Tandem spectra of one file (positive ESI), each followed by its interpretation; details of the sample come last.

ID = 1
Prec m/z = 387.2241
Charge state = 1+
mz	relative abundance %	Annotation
288.2029	100
286.1757	8	C13H24N3O4+
274.1394	7	C11H20N3O5+
271.1756	4	C12H23N4O3+
270.1922	9
257.1607	11	C11H21N4O3+
253.1658	22	C12H21N4O2+
217.1182	6	C9H17N2O4+
203.1024	7	C8H15N2O4+
199.1078	7	C9H15N2O3+
175.1191	8	C6H15N4O2+
171.1127	12	C8H15N2O2+
169.0970	8	C8H13N2O2+
155.0816	30	C7H11N2O2+
86.0965	38	C5H12N+
70.0653	51	C4H8N+
Assignment: Ion C17H31N4O6+, likely [M+H]+ of C17H30N4O6; structure open. Likely class: Polypeptides. Retention 152 s.

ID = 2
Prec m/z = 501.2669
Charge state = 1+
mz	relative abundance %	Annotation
448.2188	5	C21H30N5O6+ (2 H2O + NH3 lost)
332.1605	5
325.1870	34	C15H25N4O4+
322.1756	6	C16H24N3O4+
312.1918	6	C15H26N3O4+
309.1638	7
308.1601	73	C15H22N3O4+
307.1761	21
291.1338	5	C15H19N2O4+
280.1643	5
266.1497	43	C13H20N3O3+
220.1441	8	C12H18N3O+
215.1392	9	C10H19N2O3+
212.1028	22	C9H14N3O3+
211.1439	20	C11H19N2O2+
195.0762	17	C9H11N2O3+
187.1439	7	C9H19N2O2+
184.1081	19	C8H14N3O2+
183.1492	34	C10H19N2O+
177.0871	18	C6H13N2O4+
129.1022	7	C6H13N2O+
125.0710	7	C6H9N2O+
110.0713	5	C5H8N3+
86.0964	100	C5H12N+
84.0807	6	C5H10N+
74.0599	5	C3H8NO+
72.0809	5	C4H10N+
70.0652	64	C4H8N+
Assignment: Ion C21H37N6O8+, likely [M+H]+ of C21H36N6O8; structure open. Likely class: Carboxylic acids and derivatives. This scan alone may not settle the call. Retention 153 s.

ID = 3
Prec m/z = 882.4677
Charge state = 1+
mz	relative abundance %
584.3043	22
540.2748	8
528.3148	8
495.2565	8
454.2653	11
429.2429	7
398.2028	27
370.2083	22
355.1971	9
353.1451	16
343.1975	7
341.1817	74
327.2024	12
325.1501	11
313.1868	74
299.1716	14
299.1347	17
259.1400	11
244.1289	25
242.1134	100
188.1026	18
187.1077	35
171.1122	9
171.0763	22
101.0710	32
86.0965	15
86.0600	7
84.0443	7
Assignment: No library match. No confident formula. Small ions: 171.0763 C7H11N2O3+, 101.0710 C4H9N2O+, 86.0965 C5H12N+, 86.0600 C4H8NO+, 84.0443 C4H6NO+. Retention 161 s.

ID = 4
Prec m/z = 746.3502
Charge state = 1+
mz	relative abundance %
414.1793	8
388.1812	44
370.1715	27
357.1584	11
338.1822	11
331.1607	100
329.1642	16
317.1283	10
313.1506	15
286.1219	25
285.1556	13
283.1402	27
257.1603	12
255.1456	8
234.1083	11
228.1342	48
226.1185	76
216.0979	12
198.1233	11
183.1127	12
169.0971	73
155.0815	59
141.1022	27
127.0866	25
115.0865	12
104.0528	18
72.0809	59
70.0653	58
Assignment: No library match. Candidate ion formulas, none certain: C29H56N5O15S+ 0.18. Small ions: 169.0971 C8H13N2O2+, 155.0815 C7H11N2O2+, 141.1022 C7H13N2O+, 127.0866 C6H11N2O+, 115.0865 C5H11N2O+, 72.0809 C4H10N+, 70.0653 C4H8N+. Retention 165 s.

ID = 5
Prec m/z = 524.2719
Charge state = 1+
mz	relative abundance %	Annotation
292.1289	33	C14H18N3O4+
275.1024	14	C14H15N2O4+
258.0754	4	C14H12NO4+
181.0971	46	C9H13N2O2+
136.0757	100	C8H10NO+
120.0654	5	C4H10NO3+
86.0964	18	C5H12N+
70.0653	7	C4H8N+
Assignment: Ion C24H38N5O8+, likely [M+H]+ of C24H37N5O8; structure open. Retention 166 s.
Candidates for C24H37N5O8 [M+H]+, with the chance of each: CC(C)CC(NC(=O)C(C)NC(=O)CNC(=O)C(N)Cc1ccc(O)cc1)C(=O)NC(C(=O)O)C(C)O 4% | CCC(C)C(NC(=O)C(NC(=O)C(CCC(N)=O)NC(=O)C(N)Cc1ccc(O)cc1)C(C)O)C(=O)O (in silico) 4% | CC(C)CC(NC(=O)C(NC(=O)C(CCC(N)=O)NC(=O)C(N)Cc1ccc(O)cc1)C(C)O)C(=O)O (in silico) 3% | other 89%

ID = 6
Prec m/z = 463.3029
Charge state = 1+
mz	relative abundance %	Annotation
350.2185	34	C17H28N5O3+
251.1503	5	C12H19N4O2+
237.1345	100	C11H17N4O2+
220.1080	18	C11H14N3O2+
209.1396	8	C10H17N4O+
166.0613	22	C7H8N3O2+
110.0713	10	C5H8N3+
86.0965	9	C5H12N+
70.0652	7	C4H8N+
Assignment: Ion formula probably C23H39N6O4+. Retention 168 s.
Candidates for C23H38N6O4 [M+H]+, with the chance of each: CCC(C)C1NC(=O)C(C(C)C)NC(=O)C(Cc2cnc[nH]2)NC(=O)C(C(C)C)N(C)C1=O (in silico) 7% | CCC(C)C1NC(=O)C(Cc2cnc[nH]2)NC(=O)C(C(C)C)NC(=O)C(C(C)CC)NC1=O (in silico) 3% | other 90%

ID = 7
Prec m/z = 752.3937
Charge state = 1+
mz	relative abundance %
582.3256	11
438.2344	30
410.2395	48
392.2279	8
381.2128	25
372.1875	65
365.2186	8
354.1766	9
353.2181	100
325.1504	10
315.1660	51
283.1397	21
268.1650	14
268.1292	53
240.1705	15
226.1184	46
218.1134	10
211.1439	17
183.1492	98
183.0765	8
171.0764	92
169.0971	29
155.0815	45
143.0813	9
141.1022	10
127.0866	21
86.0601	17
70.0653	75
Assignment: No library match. No confident formula. Small ions: 171.0764 C7H11N2O3+, 169.0971 C8H13N2O2+, 155.0815 C7H11N2O2+, 143.0813 C6H11N2O2+, 141.1022 C7H13N2O+, 127.0866 C6H11N2O+, 86.0601 C4H8NO+, 70.0653 C4H8N+. Retention 169 s.

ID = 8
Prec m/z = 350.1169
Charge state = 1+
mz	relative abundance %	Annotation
263.1389	62	C14H19N2O3+ (C2HNOS lost)
192.0477	15	C10H10NOS+
185.0921	24	C8H13N2O3+
174.0549	13	C10H8NO2+
173.1285	18
166.0863	7	C9H12NO2+
164.0529	5	C9H10NS+
160.0427	14	C6H10NO2S+
157.0972	75	C7H13N2O2+
120.0808	14	C8H10N+
114.0009	6	C4H4NOS+
106.0651	68	C7H8N+
86.0965	8	C5H12N+
70.0652	100	C4H8N+
60.0447	7	C2H6NO+
Assignment: [M+H]+ of C16H19N3O4S; probably Ampicillin, CC1(C)SC2C(NC(=O)C(N)c3ccccc3)C(=O)N2C1C(=O)O or a near isomer. Retention 175 s.
Candidates for C16H19N3O4S [M+H]+, with the chance of each: Ampicillin, CC1(C)SC2C(NC(=O)C(N)c3ccccc3)C(=O)N2C1C(=O)O 46% | CC1(C)SC(=O)C(NC(=O)C(N)c2ccccc2)=CNC1C(=O)O 6% | other 48%

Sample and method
Species named by the depositors: Mammalia
MS platform: Q Exactive
Preparation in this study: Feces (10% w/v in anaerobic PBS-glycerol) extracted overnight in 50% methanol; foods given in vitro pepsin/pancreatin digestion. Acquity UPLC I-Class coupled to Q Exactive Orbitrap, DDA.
Run details: material: in vitro digested food; extract: 50% methanol; method: LC-MS/MS, Q Exactive, DDA
Data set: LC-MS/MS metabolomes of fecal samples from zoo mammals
Tags: Feces
Accession: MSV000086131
